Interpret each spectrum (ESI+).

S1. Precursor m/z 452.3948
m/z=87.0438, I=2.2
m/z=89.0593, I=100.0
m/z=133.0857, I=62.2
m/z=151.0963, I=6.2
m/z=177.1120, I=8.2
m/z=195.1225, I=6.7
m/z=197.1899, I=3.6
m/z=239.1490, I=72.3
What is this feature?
[M+NH4]+ of C24H50O6; probably CCCCCCCCCCCCCCOCCOCCOCCOCCOCCO or a near isomer. Likely class: Organooxygen compounds. (p = 0.75). Observed at 13.7 min.
Possible structures for C24H50O6 [M+NH4]+ (probability): 0.75 CCCCCCCCCCCCCCOCCOCCOCCOCCOCCO; 0.25 not listed

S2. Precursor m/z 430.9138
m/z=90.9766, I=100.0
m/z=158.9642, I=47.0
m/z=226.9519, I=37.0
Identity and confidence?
Likely salt cluster ion: C6H6O12Na7+. (p = 0.84). Observed at 14.0 min.

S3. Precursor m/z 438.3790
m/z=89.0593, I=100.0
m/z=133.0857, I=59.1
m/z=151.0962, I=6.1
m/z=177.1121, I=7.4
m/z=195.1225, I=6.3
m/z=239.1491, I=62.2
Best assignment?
Ion C23H52NO6+, likely [M+NH4]+ of C23H48O6; structure open. Likely class: Organooxygen compounds. (p = 0.89). Observed at 13.8 min.
Possible structures for C23H48O6 [M+NH4]+ (probability): 0.20 2-[2-[2-[2-(2-tridecoxyethoxy)ethoxy]ethoxy]ethoxy]ethanol, CCCCCCCCCCCCCOCCOCCOCCOCCOCCO; 0.11 CCCCCCCCCCCC(C)OCCOCCOCCOCCOCCO (in silico); 0.69 not listed

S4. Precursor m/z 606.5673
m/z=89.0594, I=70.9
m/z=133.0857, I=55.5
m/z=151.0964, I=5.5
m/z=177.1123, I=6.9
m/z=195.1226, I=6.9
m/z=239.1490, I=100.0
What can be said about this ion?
Ion formula probably C35H76NO6+. (p = 0.67). Observed at 13.9 min.
Possible structures for C35H72O6 [M+NH4]+ (probability): 0.17 CCCCCCCCCCCCCCCCCCCCCCCCCOCCOCCOCCOCCOCCO (in silico); 0.83 not listed

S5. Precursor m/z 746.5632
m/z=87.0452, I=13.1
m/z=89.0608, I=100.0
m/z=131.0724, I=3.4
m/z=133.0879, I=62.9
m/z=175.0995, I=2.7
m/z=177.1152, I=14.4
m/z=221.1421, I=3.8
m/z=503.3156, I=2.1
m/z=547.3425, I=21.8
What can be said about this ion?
Ion formula probably C37H80NO13+. Observed at 13.7 min.

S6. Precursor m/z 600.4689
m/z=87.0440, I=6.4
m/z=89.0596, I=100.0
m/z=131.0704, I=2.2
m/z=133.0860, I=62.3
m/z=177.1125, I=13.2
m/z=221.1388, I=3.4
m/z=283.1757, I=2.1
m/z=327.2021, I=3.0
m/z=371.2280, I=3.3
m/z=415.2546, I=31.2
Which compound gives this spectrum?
[M+NH4]+ of C30H62O10; probably Polidocanol, CCCCCCCCCCCCOCCOCCOCCOCCOCCOCCOCCOCCOCCO or a near isomer. Likely class: Organooxygen compounds. (p = 0.86). Observed at 13.7 min.
Possible structures for C30H62O10 [M+NH4]+ (probability): 0.86 Polidocanol, CCCCCCCCCCCCOCCOCCOCCOCCOCCOCCOCCOCCOCCO; 0.14 not listed

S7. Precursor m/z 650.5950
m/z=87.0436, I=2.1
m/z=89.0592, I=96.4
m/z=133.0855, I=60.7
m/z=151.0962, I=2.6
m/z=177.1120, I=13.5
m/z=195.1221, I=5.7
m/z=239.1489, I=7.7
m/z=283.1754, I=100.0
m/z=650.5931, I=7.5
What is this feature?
Ion formula probably C37H80NO7+. (p = 0.57). Observed at 13.8 min.
Possible structures for C37H76O7 [M+NH4]+ (probability): 0.21 CCCCCCCCCCCCCCCCCCCCCCCCCOCCOCCOCCOCCOCCOCCO (in silico); 0.79 not listed

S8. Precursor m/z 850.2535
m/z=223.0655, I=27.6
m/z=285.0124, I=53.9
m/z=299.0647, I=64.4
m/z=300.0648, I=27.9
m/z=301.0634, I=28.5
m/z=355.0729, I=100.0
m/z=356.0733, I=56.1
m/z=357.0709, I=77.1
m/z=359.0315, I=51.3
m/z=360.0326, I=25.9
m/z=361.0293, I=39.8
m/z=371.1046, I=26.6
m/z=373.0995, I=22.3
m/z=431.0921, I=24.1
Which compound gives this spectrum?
Reads as siloxane background ion. A better scan would help confirm this. (p = 0.93). Observed at 13.8 min.

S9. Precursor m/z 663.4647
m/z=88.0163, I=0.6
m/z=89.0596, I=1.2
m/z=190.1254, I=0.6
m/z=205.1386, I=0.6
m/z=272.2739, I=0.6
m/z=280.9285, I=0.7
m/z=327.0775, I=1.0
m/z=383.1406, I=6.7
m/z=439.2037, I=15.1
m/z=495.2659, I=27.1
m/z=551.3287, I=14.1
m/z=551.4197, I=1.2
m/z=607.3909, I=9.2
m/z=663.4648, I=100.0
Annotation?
Ion formula probably C33H68NaO11+. Another ion of the same compound would help confirm this. Observed at 13.9 min.

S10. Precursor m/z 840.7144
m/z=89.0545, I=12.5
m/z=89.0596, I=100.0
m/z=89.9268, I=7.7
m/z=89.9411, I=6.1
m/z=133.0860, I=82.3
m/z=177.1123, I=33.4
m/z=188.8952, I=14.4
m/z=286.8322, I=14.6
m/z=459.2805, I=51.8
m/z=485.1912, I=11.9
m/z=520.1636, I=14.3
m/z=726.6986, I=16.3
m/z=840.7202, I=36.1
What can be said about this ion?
Small ions: 133.0860 C6H13O3+, 89.0596 C4H9O2+. Observed at 13.9 min.

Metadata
Species: Amycolatopsis japonicum
MS platform: Orbitrap ID-X
Preparation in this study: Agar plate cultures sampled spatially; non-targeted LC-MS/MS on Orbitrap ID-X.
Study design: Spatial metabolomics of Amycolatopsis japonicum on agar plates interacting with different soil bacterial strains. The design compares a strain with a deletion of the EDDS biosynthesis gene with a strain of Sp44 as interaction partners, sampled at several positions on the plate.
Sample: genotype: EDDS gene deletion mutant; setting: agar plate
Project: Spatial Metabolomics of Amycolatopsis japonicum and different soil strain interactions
